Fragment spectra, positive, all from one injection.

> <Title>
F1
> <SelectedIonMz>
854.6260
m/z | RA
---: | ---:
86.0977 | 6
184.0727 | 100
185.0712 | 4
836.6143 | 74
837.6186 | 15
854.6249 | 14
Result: Neutral losses: H2O to 836.6143. By mass alone: 86.0977 C5H12N+. No confident formula. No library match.

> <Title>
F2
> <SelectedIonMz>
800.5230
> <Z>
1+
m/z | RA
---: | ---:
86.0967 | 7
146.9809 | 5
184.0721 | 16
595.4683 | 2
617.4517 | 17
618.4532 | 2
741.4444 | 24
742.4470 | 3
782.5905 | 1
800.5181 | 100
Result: Ion formula probably C44H76NNaO8P+. Confidence 0.66.
Peaks: 86.0967 C5H12N+; 146.9809 C2H5NaO4P+; 741.4444 C41H67NaO8P+ (loss of C3H9N); 800.5181 C44H76NNaO8P+ precursor

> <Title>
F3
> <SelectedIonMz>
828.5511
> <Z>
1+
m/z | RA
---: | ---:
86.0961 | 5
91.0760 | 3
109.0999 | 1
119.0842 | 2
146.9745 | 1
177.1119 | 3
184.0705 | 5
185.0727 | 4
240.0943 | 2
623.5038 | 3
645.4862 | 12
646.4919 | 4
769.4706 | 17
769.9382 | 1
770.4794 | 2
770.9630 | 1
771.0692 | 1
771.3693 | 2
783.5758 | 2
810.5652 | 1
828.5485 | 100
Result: C46H80NNaO8P+; most likely C46H80NO8P as [M+Na]+. No structure assigned. Class: Glycerophospholipids. Confidence 0.81.
Peaks: 86.0961 C5H12N+; 91.0760 C4H11O2+; 769.4706 C43H71NaO8P+ (loss of C3H9N); 828.5485 C46H80NNaO8P+ precursor

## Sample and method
Organism or sample type: Homo sapiens
Mass spectrometer: 6545 Q-TOF LC/MS
Title: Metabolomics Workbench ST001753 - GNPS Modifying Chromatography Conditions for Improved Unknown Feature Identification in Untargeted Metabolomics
Tags: GNPS
